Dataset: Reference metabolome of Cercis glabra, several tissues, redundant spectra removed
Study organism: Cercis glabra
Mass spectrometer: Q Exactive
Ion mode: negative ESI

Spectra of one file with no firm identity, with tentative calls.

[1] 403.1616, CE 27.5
(403.1619,100) = precursor;
(59.0139,73) = C2H3O2-;
(180.0794,23) = C10H12O3-•;
(181.0871,17) = C10H13O3-;
(71.0138,15) = C3H3O2-;
(101.0244,12) = C4H5O3-;
(163.0768,10) = C10H11O2-;
(89.0244,7) = C3H5O3-;
(113.0247,6) = C5H5O3-;
(162.0689,6);
(145.0661,5) = C10H9O-;
(150.0688,5);
(85.0297,5) = C4H5O2-;
(161.0455,4) = C6H9O5-;
(96.9602,4);
(151.0768,4) = C9H11O2-;
(121.0661,2);
(181.0510,2)
What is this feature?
Likely formula C18H28O10 ([M-H]-, ion C18H27O10-). (p = 0.76)

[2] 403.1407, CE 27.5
(241.0874,100) = C15H13O3- loss of C6H10O5;
(185.0610,6) = C12H9O2-;
(241.0524,6);
(59.0139,6) = C2H3O2-;
(143.0503,5) = C10H7O-;
(182.0739,5);
(197.0974,5) = C14H13O-
What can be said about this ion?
Likely Desoxyrhaponticin, COc1ccc(C=Cc2cc(O)cc(OC3OC(CO)C(O)C(O)C3O)c2)cc1 or a close isomer (C21H24O8, [M-H]-). Class: Stilbenes. (p = 0.78)

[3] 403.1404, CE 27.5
(241.0873,100) = C15H13O3- loss of C6H10O5;
(225.0560,58) = C14H9O3- loss of C7H14O5;
(226.0632,8);
(183.1385,4);
(181.0662,3)
Best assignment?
[M-H]- of C21H24O8; a weak lead is Desoxyrhaponticin, COc1ccc(C=Cc2cc(O)cc(OC3OC(CO)C(O)C(O)C3O)c2)cc1 or something close to it. Class: Stilbenes. (p = 0.69).
Possible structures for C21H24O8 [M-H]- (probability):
Desoxyrhaponticin, COc1ccc(C=Cc2cc(O)cc(OC3OC(CO)C(O)C(O)C3O)c2)cc1 (0.27)
Pinostilbenoside, COc1cc(O)cc(C=Cc2ccc(OC3OC(CO)C(O)C(O)C3O)cc2)c1 (0.12)
5-O-methyl-(E)-resveratrol 3-O-glucopyranoside, COc1cc(C=Cc2ccc(O)cc2)cc(OC2OC(CO)C(O)C(O)C2O)c1 (0.06)
not listed (0.55)

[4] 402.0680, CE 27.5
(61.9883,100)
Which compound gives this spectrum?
Tentative composition C15H16NO12-. (p = 0.57)

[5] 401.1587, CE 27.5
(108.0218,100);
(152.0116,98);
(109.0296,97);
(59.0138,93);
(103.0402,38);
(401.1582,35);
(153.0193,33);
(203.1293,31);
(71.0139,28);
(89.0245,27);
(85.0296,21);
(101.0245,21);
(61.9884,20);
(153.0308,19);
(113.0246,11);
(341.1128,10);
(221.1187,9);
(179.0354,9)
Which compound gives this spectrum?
Low-mass fragments fit 153.0308 C6H5N2O3-, 113.0246 C5H5O3-, 109.0296 C6H5O2-, 103.0402 C4H7O3-, 101.0245 C4H5O3-, 89.0245 C3H5O3-, 85.0296 C4H5O2-, 71.0139 C3H3O2-, 59.0138 C2H3O2-. Often a marker: 89.0245 (lactate); isomers are possible. Formula: undetermined. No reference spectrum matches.

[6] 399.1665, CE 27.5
(59.0138,100) = C2H3O2-;
(219.1026,100) = C13H15O3- loss of C6H12O6;
(175.1127,89) = C12H15O-;
(160.0895,86) = C11H12O-•;
(87.0088,50) = C3H3O3-;
(71.0138,43) = C3H3O2-;
(399.1675,40) = precursor;
(85.0295,32) = C4H5O2-;
(89.0245,27) = C3H5O3-;
(101.0247,17) = C4H5O3-;
(113.0248,17) = C5H5O3-;
(159.0817,9) = C11H11O-;
(159.0454,8) = C10H7O2-;
(57.0347,8) = C3H5O-;
(119.0350,8) = C4H7O4-;
(173.0975,8) = C12H13O-;
(145.0655,7) = C10H9O-;
(223.0453,6) = C7H11O8- loss of C12H16O
Best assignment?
[M-H]- of C19H28O9; a weak lead is Hexose +, CC1=CC(=O)CC(C)(C)C1(O)C=CC(=O)COC1OC(CO)C(O)C(O)C1O or something close to it. (p = 0.50).
Possible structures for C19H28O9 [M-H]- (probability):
Hexose +, CC1=CC(=O)CC(C)(C)C1(O)C=CC(=O)COC1OC(CO)C(O)C(O)C1O (0.10)
not listed (0.90)

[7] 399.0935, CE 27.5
(85.0295,100) = C4H5O2-;
(223.0463,92) = C7H11O8- loss of C10H8O3;
(111.0089,46) = C5H3O3-;
(205.0357,37) = C7H9O7- loss of C10H10O4;
(129.0193,32) = C5H5O4-;
(57.0346,27) = C3H5O-;
(59.0139,19) = C2H3O2-;
(134.0374,16) = C8H6O2-•;
(71.0138,15) = C3H3O2-;
(101.0242,12) = C4H5O3-;
(83.0138,9) = C4H3O2-;
(145.0297,7) = C9H5O2-;
(175.1128,7) = C12H15O-;
(160.0894,6);
(193.0516,6) = C10H9O4-;
(55.0189,5) = C3H3O-;
(73.0296,5) = C3H5O2-;
(72.9932,5) = C2HO3-
What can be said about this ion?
[M-H]- of C17H20O11; a weak lead is COc1cc(C=CC(=O)OC(C(=O)O)C(O)C(OC)C(O)C(=O)O)ccc1O or something close to it. (p = 0.52).
Possible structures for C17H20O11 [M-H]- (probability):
COc1cc(C=CC(=O)OC(C(=O)O)C(O)C(OC)C(O)C(=O)O)ccc1O (0.23)
not listed (0.77)

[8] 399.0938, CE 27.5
(85.0296,100) = C4H5O2-;
(223.0462,75) = C7H11O8- loss of C10H8O3;
(111.0088,37) = C5H3O3-;
(129.0195,37) = C5H5O4-;
(205.0356,36) = C7H9O7- loss of C10H10O4;
(57.0346,29) = C3H5O-;
(59.0138,27) = C2H3O2-;
(191.0355,19) = C10H7O4-;
(177.0197,18) = C9H5O4-;
(176.0114,18);
(71.0138,17) = C3H3O2-;
(83.0139,15) = C4H3O2-;
(201.1135,15);
(134.0371,13) = C8H6O2-•;
(101.0245,11) = C4H5O3-;
(55.0190,10) = C3H3O-;
(61.9884,9);
(73.0298,8) = C3H5O2-
Identity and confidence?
[M-H]- of C17H20O11; a weak lead is COc1cc(C=CC(=O)OC(C(=O)O)C(O)C(OC)C(O)C(=O)O)ccc1O or something close to it. (p = 0.52).
Possible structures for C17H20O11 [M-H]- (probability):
COc1cc(C=CC(=O)OC(C(=O)O)C(O)C(OC)C(O)C(=O)O)ccc1O (0.23)
not listed (0.77)

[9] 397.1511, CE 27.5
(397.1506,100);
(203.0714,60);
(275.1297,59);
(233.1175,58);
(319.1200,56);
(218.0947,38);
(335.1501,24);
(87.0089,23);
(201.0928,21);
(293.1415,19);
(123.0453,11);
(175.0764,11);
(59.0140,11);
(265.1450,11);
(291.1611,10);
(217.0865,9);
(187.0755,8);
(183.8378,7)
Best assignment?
Tentative formulas, best first: C19H25O9- (86% of fragment height); C20H21N4O5- (94% of fragment height). If right, neutral C19H26O9, [M-H]-. Assuming C19H25O9-: fragments: 335.1501 C18H23O6-, 319.1200 C17H19O6-, 291.1611 C17H23O4-, 275.1297 C16H19O4-, 265.1450 C15H21O4-, 233.1175 C14H17O3-, 217.0865 C13H13O3-, 203.0714 C12H11O3-, 201.0928 C13H13O2-, 175.0764 C11H11O2-, 123.0453 C7H7O2-, 87.0089 C3H3O3-, 59.0140 C2H3O2-. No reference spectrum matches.

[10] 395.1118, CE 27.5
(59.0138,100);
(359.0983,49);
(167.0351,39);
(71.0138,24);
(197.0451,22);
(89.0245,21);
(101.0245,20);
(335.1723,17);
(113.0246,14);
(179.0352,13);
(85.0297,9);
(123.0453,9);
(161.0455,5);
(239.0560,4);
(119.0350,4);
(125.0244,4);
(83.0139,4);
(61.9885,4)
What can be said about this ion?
Tentative formulas, best first: C15H24O10P- (92% of fragment height). If right, neutral C15H25O10P, [M-H]-. Assuming C15H24O10P-: assigned ions: 239.0560 C11H11O6-, 197.0451 C9H9O5-, 179.0352 C9H7O4-, 167.0351 C8H7O4-, 161.0455 C6H9O5-, 123.0453 C7H7O2-, 119.0350 C4H7O4-, 113.0246 C5H5O3-, 101.0245 C4H5O3-, 89.0245 C3H5O3-, 85.0297 C4H5O2-, 71.0138 C3H3O2-, 59.0138 C2H3O2-. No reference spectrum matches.

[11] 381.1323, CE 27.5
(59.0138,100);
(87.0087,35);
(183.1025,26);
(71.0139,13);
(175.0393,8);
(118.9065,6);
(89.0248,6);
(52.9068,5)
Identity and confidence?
Low-mass fragments fit 89.0248 C3H5O3-, 87.0087 C3H3O3-, 71.0139 C3H3O2-, 59.0138 C2H3O2-. Formula: undetermined. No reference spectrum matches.

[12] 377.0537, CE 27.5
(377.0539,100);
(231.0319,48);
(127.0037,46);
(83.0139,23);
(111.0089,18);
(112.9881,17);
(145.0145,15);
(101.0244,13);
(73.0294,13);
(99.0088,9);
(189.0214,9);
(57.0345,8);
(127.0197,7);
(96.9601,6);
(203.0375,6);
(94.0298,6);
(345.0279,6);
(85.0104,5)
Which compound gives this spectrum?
Losses from the precursor: CH4O to 345.0279. Low-mass fragments fit 145.0145 C5H5O5-, 127.0037 C5H3O4-, 111.0089 C5H3O3-, 101.0244 C4H5O3-, 99.0088 C4H3O3-, 94.0298 C5H4NO-, 83.0139 C4H3O2-, 73.0294 C3H5O2-, 57.0345 C3H5O-. Tentative formulas, best first: C13H12F3N4O4S- (100% of fragment height). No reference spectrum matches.

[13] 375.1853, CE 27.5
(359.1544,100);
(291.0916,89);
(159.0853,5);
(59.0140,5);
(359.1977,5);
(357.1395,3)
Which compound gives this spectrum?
Tentative formulas, best first: C19H27N4O2S- (68% of fragment height). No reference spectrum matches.

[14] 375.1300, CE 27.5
(59.0139,100) = C2H3O2-;
(153.0558,82) = C8H9O3-;
(135.0453,20) = C8H7O2-;
(177.0193,19) = C9H5O4- loss of C7H18O6;
(91.0553,17) = C7H7-;
(96.9602,11);
(71.0138,8) = C3H3O2-;
(89.0244,7) = C3H5O3-;
(93.0346,6) = C6H5O-;
(107.0502,6) = C7H7O-;
(153.0306,5);
(122.0245,4);
(61.9885,3);
(96.9696,3)
Identity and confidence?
Likely vanilloloside, COc1cc(CO)ccc1OC1OC(CO)C(O)C(O)C1O or a close isomer (C14H20O8, [M+CH3COO]-). Class: Organooxygen compounds. (p = 0.83).
Possible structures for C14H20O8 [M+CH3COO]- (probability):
vanilloloside, COc1cc(CO)ccc1OC1OC(CO)C(O)C(O)C1O (0.83)
not listed (0.17)

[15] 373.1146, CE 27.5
(107.0504,100) = C7H7O-;
(193.0506,87) = C10H9O4- loss of C6H12O6;
(151.0401,72) = C8H7O3-;
(178.0273,69) = C9H6O4-•;
(71.0138,55) = C3H3O2-;
(59.0139,55) = C2H3O2-;
(85.0295,28) = C4H5O2-;
(101.0243,28) = C4H5O3-;
(108.0218,24) = C6H4O2-•;
(150.0324,21) = C8H6O3-•;
(113.0246,20) = C5H5O3-;
(161.0457,16) = C6H9O5-;
(89.0245,16) = C3H5O3-;
(123.0450,14) = C7H7O2-;
(73.0295,13) = C3H5O2-;
(106.0427,8);
(313.0942,7) = C14H17O8- loss of C2H4O2;
(83.0141,7) = C4H3O2-
Annotation?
Tentative composition C16H21O10-. (p = 0.76)

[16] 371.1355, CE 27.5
(209.0822,100) = C11H13O4- loss of C6H10O5;
(165.0922,39) = C10H13O2-;
(125.0245,8) = C6H5O3-;
(81.0346,7) = C5H5O-;
(125.0609,6) = C7H9O2-;
(123.0817,4) = C8H11O-
Annotation?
[M-H]- of C17H24O9; a weak lead is 1-[(3-methylbutanoyl)phloroglucinyl]-glucopyranoside, CC(C)CC(=O)c1c(O)cc(O)cc1OC1OC(CO)C(O)C(O)C1O or something close to it. Class: Organooxygen compounds. (p = 0.51).
Possible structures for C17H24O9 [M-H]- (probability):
1-[(pentanoyl)-phloroglucinyl]-glucopyranoside, CCCCC(=O)c1c(O)cc(O)cc1OC1OC(CO)C(O)C(O)C1O (0.06)
1-[(3-methylbutanoyl)phloroglucinyl]-glucopyranoside, CC(C)CC(=O)c1c(O)cc(O)cc1OC1OC(CO)C(O)C(O)C1O (0.04)
not listed (0.90)

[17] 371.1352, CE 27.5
(209.0823,100) = C11H13O4- loss of C6H10O5;
(165.0922,58) = C10H13O2-;
(233.0822,22) = C13H13O4- loss of C4H10O5;
(251.0932,9) = C13H15O5- loss of C4H8O4;
(125.0246,9) = C6H5O3-;
(371.1356,8) = precursor;
(59.0139,7) = C2H3O2-;
(125.0610,7) = C7H9O2-;
(81.0348,6) = C5H5O-;
(263.0925,5) = C14H15O5- loss of C3H8O4;
(123.0815,4) = C8H11O-
What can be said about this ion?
[M-H]- of C17H24O9; a weak lead is 1-[(3-methylbutanoyl)phloroglucinyl]-glucopyranoside, CC(C)CC(=O)c1c(O)cc(O)cc1OC1OC(CO)C(O)C(O)C1O or something close to it. Class: Organooxygen compounds. (p = 0.51).
Possible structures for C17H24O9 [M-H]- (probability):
1-[(pentanoyl)-phloroglucinyl]-glucopyranoside, CCCCC(=O)c1c(O)cc(O)cc1OC1OC(CO)C(O)C(O)C1O (0.06)
1-[(3-methylbutanoyl)phloroglucinyl]-glucopyranoside, CC(C)CC(=O)c1c(O)cc(O)cc1OC1OC(CO)C(O)C(O)C1O (0.04)
not listed (0.90)

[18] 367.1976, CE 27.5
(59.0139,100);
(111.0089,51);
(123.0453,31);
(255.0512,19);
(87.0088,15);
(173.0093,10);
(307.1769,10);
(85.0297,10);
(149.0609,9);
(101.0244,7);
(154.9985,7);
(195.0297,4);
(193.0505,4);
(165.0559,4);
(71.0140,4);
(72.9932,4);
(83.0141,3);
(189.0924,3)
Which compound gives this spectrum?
Low-mass fragments fit 123.0453 C7H7O2-, 111.0089 C5H3O3-, 101.0244 C4H5O3-, 87.0088 C3H3O3-, 85.0297 C4H5O2-, 59.0139 C2H3O2-. Formula: undetermined. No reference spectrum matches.

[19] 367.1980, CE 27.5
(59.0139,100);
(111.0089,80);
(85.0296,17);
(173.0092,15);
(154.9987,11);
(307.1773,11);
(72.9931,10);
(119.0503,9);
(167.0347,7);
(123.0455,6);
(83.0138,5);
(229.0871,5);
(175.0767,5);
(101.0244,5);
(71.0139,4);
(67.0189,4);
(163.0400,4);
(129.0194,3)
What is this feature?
Losses from the precursor: C2H4O2 to 307.1773. Tentative formulas, best first: C16H31O9- (94% of fragment height); C17H27N4O5- (94% of fragment height). Assuming C16H31O9-: peaks explained: 307.1773 C14H27O7-, 175.0767 C11H11O2-, 173.0092 C6H5O6-, 167.0347 C8H7O4-, 123.0455 C7H7O2-, 119.0503 C8H7O-, 111.0089 C5H3O3-, 101.0244 C4H5O3-, 85.0296 C4H5O2-, 83.0138 C4H3O2-, 72.9931 C2HO3-, 71.0139 C3H3O2-, 67.0189 C4H3O-, 59.0139 C2H3O2-. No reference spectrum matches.

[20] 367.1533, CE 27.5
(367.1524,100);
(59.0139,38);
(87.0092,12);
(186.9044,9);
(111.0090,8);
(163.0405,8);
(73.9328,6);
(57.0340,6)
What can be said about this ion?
Tentative formulas, best first: C15H28O8P- (77% of fragment height); C22H23O5- (77% of fragment height). If right, neutral C15H29O8P, [M-H]-. Assuming C15H28O8P-: assigned ions: 163.0405 C9H7O3-, 111.0090 C5H3O3-, 87.0092 C3H3O3-, 59.0139 C2H3O2-, 57.0340 C3H5O-. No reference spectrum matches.

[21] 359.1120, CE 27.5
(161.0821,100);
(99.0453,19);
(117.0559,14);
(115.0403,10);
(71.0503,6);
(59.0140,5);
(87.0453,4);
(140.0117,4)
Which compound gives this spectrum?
Tentative formulas, best first: C19H19O7- (100% of fragment height). If right, neutral C19H20O7, [M-H]-. Assuming C19H19O7-: fragments: 161.0821 C7H13O4-, 117.0559 C5H9O3-, 115.0403 C5H7O3-, 99.0453 C5H7O2-, 87.0453 C4H7O2-, 71.0503 C4H7O-, 59.0140 C2H3O2-. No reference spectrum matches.

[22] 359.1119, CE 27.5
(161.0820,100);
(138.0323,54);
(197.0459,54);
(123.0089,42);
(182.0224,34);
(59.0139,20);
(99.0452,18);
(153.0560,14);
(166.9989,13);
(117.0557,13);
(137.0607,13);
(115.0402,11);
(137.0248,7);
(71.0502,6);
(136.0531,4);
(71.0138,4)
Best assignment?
Low-mass fragments fit 153.0560 C8H9O3-, 117.0557 C5H9O3-, 115.0402 C5H7O3-, 99.0452 C5H7O2-, 71.0502 C4H7O-, 59.0139 C2H3O2-. Tentative formulas, best first: C19H19O7- (100% of fragment height); C12H24O10P- (100% of fragment height). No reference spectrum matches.

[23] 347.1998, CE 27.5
(311.2235,100) = C18H31O4- loss of HCl;
(195.1392,11) = C12H19O2- loss of C6H13ClO2;
(293.2115,5) = C18H29O3- loss of H3ClO
Best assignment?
A weak lead: FA 18:2;O2, C18H32O4, [M+Cl]-. (p = 0.53)

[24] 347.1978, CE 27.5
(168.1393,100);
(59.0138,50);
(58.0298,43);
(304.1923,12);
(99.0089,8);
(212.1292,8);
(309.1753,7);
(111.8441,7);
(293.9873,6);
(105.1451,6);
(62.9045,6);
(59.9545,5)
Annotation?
Losses from the precursor: HNCO to 304.1923. Tentative formulas, best first: C19H27N2O4- (69% of fragment height). If right, neutral C19H28N2O4, [M-H]-. Assuming C19H27N2O4-: fragment formulas: 304.1923 C18H26NO3-, 212.1292 C11H18NO3-, 168.1393 C10H18NO-, 99.0089 C4H3O3-, 59.0138 C2H3O2-, 58.0298 C2H4NO-. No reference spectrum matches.

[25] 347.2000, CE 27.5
(311.2234,100) = C18H31O4- loss of HCl;
(211.1328,6);
(224.8491,5);
(316.7119,5);
(187.1873,5)
Annotation?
Tentative composition C18H32ClO4-. (p = 0.66)
